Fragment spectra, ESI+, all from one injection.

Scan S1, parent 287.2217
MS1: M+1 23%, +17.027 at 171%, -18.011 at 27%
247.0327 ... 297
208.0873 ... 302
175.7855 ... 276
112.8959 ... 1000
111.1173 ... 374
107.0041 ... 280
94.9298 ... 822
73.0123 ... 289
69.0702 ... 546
Ion formula C16H31O4+; adduct and structure open. This ion alone may not settle the call. Much of the strong signal is not assigned to this ion. Elutes at 10.9 min. Energy setting: 35.

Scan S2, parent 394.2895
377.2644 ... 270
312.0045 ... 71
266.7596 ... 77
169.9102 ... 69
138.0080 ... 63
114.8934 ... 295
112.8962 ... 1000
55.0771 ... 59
Ion formula probably C21H37N4O3+. The selected precursor is its M+1 isotope peak. The spectrum may be mixed. Elutes at 22.6 min. Energy setting: 35.

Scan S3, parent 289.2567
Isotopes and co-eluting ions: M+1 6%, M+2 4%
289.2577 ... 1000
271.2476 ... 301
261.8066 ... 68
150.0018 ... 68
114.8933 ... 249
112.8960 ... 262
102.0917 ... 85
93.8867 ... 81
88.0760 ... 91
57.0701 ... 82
Precursor loses H2O to 271.2476. Ion formula C16H34NO3+; adduct and structure open. The selected precursor is its M+1 isotope peak. Elutes at 2.2 min. Energy setting: 35.

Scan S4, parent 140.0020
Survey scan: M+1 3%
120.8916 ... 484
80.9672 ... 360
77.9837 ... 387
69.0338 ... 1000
Reads as inorganic or metal-containing ion. Confidence 0.65. Elutes at 8.3 min. Energy setting: 35.

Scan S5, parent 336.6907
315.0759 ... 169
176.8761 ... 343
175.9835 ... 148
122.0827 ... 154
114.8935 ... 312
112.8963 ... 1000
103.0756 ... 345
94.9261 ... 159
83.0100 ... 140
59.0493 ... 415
No confident formula. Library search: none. The spectrum may be mixed. Elutes at 12.4 min. Energy setting: 35.

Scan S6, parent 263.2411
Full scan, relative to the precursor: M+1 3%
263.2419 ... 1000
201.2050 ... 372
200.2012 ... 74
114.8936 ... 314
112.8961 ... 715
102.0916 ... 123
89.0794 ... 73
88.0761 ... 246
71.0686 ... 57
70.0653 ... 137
Ion formula C14H32NO3+; adduct and structure open. The selected precursor is its M+1 isotope peak. Elutes at 2.2 min. Energy setting: 35.

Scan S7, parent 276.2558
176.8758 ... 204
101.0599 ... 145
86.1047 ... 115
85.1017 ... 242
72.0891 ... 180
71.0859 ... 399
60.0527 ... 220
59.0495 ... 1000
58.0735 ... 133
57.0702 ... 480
No confident formula. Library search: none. The spectrum may be mixed. Elutes at 11.3 min. Energy setting: 35.

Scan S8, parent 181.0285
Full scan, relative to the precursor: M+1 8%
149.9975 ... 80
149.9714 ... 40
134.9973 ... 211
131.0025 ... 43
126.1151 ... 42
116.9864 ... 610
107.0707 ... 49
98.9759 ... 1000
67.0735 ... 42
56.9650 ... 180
Reads as inorganic or metal-containing ion. Confidence 0.80. Elutes at 18.7 min. Energy setting: 35.

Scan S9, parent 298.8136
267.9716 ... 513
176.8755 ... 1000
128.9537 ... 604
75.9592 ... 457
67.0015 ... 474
Reads as inorganic or metal-containing ion. Confidence 0.65. The spectrum may be mixed. Elutes at 7.3 min. Energy setting: 35.

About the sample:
Source: Vibrio cholerae
Mass spectrometer: Thermo Fusion Orbitrap
Run details: method: hilic pos; material: bacterial cells; strain: N16961 background
Dataset: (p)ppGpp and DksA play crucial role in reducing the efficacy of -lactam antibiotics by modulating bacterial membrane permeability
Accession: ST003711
